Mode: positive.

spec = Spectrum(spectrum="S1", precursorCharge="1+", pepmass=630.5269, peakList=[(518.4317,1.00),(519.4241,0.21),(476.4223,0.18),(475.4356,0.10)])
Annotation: Reads as inorganic or metal-containing ion. This scan alone may not settle the call. Confidence 0.78. tR 2001 s.

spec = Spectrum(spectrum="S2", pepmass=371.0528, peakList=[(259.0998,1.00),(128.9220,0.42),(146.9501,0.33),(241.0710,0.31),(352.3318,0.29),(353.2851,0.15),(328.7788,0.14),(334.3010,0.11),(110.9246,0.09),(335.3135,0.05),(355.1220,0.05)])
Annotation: Reads as metal adduct ion. This scan alone may not settle the call. Confidence 0.76. tR 2002 s.

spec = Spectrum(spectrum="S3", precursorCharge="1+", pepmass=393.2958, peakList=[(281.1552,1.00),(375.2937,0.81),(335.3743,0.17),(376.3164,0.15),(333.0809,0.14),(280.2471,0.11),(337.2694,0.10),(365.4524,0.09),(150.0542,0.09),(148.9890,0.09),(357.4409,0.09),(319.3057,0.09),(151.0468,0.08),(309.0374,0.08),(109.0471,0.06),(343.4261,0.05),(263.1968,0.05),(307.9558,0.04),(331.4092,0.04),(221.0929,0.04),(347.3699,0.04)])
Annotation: Best ion formula, uncertain: C22H42NaO4+. Another ion of the same compound would help confirm this. tR 2005 s.

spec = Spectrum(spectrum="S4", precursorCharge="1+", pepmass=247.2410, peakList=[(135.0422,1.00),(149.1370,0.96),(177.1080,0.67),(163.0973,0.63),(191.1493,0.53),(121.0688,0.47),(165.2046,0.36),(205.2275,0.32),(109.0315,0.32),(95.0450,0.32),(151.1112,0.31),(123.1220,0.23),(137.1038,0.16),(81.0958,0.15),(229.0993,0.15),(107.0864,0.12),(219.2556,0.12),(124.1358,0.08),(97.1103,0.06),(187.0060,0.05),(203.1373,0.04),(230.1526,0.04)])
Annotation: Composition C18H31+; not identified further. This scan alone may not settle the call. Some main peaks are unassigned, so the spectrum may be mixed. tR 2009 s.

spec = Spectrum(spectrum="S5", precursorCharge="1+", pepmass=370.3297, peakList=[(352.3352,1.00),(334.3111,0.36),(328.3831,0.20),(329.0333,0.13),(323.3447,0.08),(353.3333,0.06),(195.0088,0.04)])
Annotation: Best ion formula, uncertain: C22H44NO3+. This scan alone may not settle the call. Some main peaks are unassigned, so the spectrum may be mixed. tR 2011 s.

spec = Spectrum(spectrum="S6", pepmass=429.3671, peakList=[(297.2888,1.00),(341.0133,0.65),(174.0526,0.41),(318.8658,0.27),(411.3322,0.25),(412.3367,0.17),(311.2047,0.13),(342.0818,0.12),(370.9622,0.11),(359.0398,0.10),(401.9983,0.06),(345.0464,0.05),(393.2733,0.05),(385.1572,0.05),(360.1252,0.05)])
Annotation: Reads as siloxane background ion. This scan alone may not settle the call. Confidence 0.93. tR 2015 s.

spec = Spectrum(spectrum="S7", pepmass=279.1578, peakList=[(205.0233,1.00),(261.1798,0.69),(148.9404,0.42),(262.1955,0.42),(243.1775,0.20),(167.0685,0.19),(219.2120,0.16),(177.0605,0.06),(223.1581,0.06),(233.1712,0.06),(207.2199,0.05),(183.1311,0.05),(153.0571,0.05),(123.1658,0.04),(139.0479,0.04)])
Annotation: Composition C16H23O4+; not identified further. This scan alone may not settle the call. Some main peaks are unassigned, so the spectrum may be mixed. tR 2016 s.

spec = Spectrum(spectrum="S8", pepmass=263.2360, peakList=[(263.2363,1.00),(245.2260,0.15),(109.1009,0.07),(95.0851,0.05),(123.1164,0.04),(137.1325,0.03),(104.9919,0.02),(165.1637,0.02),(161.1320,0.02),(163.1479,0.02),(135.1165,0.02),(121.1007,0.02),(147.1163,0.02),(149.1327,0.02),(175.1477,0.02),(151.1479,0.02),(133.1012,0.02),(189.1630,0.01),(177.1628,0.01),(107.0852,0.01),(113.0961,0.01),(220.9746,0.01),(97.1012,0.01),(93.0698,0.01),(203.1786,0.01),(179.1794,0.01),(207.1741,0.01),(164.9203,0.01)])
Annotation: Likely the lipid FA 18:2 (C18H32O2, [M+H-H2O]+). Confidence 0.71. tR 2016 s.
Peaks: 263.2363 C18H31O+ (precursor); 245.2260 C18H29+; 207.1741 C14H23O+; 203.1786 C15H23+; 189.1630 C14H21+; 179.1794 C13H23+; 177.1628 C13H21+; 175.1477 C13H19+; 165.1637 C12H21+; 163.1479 C12H19+; 161.1320 C12H17+; 151.1479 C11H19+; 149.1327 C11H17+; 147.1163 C11H15+; 137.1325 C10H17+; 135.1165 C10H15+; 133.1012 C10H13+; 123.1164 C9H15+; 121.1007 C9H13+; 113.0961 C7H13O+; 109.1009 C8H13+; 107.0852 C8H11+; 97.1012 C7H13+; 95.0851 C7H11+; 93.0698 C7H9+

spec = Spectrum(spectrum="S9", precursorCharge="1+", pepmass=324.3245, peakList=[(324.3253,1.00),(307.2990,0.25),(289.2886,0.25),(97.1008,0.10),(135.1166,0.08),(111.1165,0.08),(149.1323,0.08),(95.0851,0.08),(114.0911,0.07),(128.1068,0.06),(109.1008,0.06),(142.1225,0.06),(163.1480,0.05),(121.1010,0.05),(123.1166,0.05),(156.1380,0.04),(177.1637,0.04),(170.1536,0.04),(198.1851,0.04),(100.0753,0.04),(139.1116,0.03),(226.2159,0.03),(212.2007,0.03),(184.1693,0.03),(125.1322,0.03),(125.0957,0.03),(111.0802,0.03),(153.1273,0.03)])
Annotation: C21H42NO+; most likely C21H41NO as [M+H]+. No structure assigned. Class: Fatty Acyls. Confidence 0.94. tR 2021 s.
Peaks: 324.3253 C21H42NO+ (precursor); 307.2990 C21H39O+; 289.2886 C21H37+; 226.2159 C14H28NO+; 212.2007 C13H26NO+; 198.1851 C12H24NO+; 184.1693 C11H22NO+; 177.1637 C13H21+; 170.1536 C10H20NO+; 163.1480 C12H19+; 156.1380 C9H18NO+; 153.1273 C10H17O+; 149.1323 C11H17+; 142.1225 C8H16NO+; 139.1116 C9H15O+; 135.1166 C10H15+; 128.1068 C7H14NO+; 125.1322 C9H17+; 125.0957 C8H13O+; 123.1166 C9H15+; 121.1010 C9H13+; 114.0911 C6H12NO+; 111.1165 C8H15+; 111.0802 C7H11O+; 109.1008 C8H13+; 100.0753 C5H10NO+; 97.1008 C7H13+; 95.0851 C7H11+

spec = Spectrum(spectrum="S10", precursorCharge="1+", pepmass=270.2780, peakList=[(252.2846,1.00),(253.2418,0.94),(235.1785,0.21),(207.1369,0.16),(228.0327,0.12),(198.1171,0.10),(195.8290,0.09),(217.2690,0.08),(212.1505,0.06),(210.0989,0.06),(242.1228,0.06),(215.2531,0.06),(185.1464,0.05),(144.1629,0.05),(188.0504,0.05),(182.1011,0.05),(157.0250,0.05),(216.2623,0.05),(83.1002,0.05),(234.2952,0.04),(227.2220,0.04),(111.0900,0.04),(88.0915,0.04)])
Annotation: Best ion formula, uncertain: C17H36NO+. This scan alone may not settle the call. Some main peaks are unassigned, so the spectrum may be mixed. tR 2026 s.

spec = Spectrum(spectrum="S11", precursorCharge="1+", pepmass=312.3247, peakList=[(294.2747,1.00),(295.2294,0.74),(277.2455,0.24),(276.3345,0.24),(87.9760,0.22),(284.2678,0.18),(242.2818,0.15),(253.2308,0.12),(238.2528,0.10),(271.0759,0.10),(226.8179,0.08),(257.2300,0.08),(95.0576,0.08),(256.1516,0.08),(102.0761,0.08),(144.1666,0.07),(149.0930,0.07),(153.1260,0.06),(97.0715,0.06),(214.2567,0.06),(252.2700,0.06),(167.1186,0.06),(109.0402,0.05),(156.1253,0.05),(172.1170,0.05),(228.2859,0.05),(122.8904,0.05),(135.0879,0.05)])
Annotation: Composition C20H42NO+; not identified further. This scan alone may not settle the call. tR 2031 s.

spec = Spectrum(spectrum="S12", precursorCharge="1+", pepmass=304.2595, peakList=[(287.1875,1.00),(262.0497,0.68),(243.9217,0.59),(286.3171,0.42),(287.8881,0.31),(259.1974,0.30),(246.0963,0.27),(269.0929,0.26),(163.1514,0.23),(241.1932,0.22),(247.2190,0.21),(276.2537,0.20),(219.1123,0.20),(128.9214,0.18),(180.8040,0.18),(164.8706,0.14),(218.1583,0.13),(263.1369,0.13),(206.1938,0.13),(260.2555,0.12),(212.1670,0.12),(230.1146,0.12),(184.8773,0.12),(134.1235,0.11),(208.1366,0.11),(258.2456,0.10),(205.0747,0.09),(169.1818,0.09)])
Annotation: Composition C18H35NNaO+; not identified further. Another ion of the same compound would help confirm this. Some main peaks are unassigned, so the spectrum may be mixed. tR 2034 s.

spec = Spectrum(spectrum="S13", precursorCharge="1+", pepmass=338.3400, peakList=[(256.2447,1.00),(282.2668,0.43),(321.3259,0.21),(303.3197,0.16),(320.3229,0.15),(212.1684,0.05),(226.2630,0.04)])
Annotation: Composition C22H44NO+; not identified further. This scan alone may not settle the call. Some main peaks are unassigned, so the spectrum may be mixed. tR 2035 s.

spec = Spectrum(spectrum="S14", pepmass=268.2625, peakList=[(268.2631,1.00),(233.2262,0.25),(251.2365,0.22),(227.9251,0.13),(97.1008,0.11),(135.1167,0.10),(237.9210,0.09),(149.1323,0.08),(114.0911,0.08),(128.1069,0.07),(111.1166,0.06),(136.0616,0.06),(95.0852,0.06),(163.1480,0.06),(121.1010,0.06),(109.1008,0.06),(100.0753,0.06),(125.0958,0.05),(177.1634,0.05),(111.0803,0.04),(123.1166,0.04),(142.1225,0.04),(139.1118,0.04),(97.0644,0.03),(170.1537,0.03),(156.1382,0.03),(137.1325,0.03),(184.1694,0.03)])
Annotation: Likely the lipid FA 17:1 amide (C17H33NO, [M+H]+). Confidence 0.80. tR 2036 s.
Peaks: 268.2631 C17H34NO+ (precursor); 251.2365 C17H31O+; 233.2262 C17H29+; 184.1694 C11H22NO+; 170.1537 C10H20NO+; 156.1382 C9H18NO+; 142.1225 C8H16NO+; 139.1118 C9H15O+; 137.1325 C10H17+; 135.1167 C10H15+; 128.1069 C7H14NO+; 125.0958 C8H13O+; 123.1166 C9H15+; 121.1010 C9H13+; 114.0911 C6H12NO+; 111.1166 C8H15+; 111.0803 C7H11O+; 109.1008 C8H13+; 100.0753 C5H10NO+; 97.1008 C7H13+; 97.0644 C6H9O+; 95.0852 C7H11+

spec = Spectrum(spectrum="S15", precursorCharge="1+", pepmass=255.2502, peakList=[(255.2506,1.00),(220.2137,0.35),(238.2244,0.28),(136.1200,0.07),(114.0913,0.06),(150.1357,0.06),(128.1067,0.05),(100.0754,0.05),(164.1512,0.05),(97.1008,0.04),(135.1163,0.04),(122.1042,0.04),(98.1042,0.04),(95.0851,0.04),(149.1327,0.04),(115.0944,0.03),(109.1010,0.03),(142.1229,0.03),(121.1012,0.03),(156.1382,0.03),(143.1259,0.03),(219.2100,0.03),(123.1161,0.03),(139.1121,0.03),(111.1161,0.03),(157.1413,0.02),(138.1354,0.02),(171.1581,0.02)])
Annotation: Composition C16H32NO+; not identified further. What was isolated is the M+1 isotope of that ion. tR 2037 s.

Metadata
Source: Homo sapiens
Acquired on: LTQ Orbitrap Velos
Material: Calu-3 2B4 cells
Treatment: mock infection
Method: lipidomics, positive mode
Time: 3 hours
Project: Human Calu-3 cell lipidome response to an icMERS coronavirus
